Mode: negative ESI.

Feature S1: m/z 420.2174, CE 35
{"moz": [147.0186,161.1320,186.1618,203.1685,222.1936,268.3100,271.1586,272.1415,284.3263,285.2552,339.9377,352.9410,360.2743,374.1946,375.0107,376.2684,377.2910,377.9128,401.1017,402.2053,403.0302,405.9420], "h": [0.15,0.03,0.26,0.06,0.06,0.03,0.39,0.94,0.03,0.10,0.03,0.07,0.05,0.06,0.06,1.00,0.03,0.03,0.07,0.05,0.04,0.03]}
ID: Ion formula probably C26H30NO4-. This scan alone may not settle the call. It comes off at 5700 s.
Fragment ions: 271.1586: C17H21NO2-• | 272.1415: C17H20O3-•

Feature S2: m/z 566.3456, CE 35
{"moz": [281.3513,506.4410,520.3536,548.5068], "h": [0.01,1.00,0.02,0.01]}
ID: Ion formula C27H53NO9P-; adduct and structure open. This scan alone may not settle the call. Some main peaks are unassigned, so the spectrum may be mixed. It comes off at 5697 s.

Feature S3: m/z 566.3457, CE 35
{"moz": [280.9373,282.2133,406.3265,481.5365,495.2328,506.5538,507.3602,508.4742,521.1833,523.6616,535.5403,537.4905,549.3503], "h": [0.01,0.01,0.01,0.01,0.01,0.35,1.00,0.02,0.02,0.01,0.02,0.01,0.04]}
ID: Ion formula C27H53NO9P-; adduct and structure open. This scan alone may not settle the call. Some main peaks are unassigned, so the spectrum may be mixed. It comes off at 5683 s.

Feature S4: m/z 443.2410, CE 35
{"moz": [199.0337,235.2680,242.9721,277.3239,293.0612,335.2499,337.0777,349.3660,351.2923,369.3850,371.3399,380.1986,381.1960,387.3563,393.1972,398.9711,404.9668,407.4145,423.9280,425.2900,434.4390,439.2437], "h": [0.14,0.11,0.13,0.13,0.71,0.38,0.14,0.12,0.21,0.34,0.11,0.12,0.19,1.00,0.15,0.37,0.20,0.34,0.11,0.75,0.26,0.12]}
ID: Unknown. It comes off at 5689 s.

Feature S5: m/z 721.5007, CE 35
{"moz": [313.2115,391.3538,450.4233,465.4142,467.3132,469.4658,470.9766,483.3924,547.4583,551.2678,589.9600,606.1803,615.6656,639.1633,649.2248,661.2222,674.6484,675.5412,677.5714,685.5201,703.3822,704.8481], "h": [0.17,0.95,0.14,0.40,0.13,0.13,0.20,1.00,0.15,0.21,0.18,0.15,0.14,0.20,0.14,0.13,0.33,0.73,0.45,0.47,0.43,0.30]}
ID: Ion formula C38H74O10P-; adduct and structure open. This scan alone may not settle the call. Some main peaks are unassigned, so the spectrum may be mixed. It comes off at 5678 s.

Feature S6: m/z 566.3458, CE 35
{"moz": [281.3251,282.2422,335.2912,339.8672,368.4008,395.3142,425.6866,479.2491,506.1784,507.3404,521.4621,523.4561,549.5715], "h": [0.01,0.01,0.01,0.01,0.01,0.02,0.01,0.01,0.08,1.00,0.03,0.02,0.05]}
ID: Ion formula C27H53NO9P-; adduct and structure open. This scan alone may not settle the call. It comes off at 5686 s.

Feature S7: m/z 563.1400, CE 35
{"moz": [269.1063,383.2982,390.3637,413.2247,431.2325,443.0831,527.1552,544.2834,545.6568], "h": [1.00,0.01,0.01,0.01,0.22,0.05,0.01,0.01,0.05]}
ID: Ion formula probably C26H27O14-. This scan alone may not settle the call. Some main peaks are unassigned, so the spectrum may be mixed. The spectrum may be mixed. It comes off at 5693 s.

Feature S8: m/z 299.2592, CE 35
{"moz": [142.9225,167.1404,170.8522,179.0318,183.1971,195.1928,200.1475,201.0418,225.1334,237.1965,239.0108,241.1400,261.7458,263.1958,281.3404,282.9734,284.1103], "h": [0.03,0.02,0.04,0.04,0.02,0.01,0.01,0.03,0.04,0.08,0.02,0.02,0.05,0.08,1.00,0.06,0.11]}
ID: Ion formula probably C18H35O3-. Some main peaks are unassigned, so the spectrum may be mixed. It comes off at 5703 s.

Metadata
Listed for the study as a whole: Petroselinum crispum, blank sample
Mass spectrometer: LTQ-FT (Thermo Fisher Scientific)
Sample: cultivar: Paramount; treatment: cultivation shelf grown; organism: Petroselinum crispum
Data set: LC-MS analysis of parsley
Accession: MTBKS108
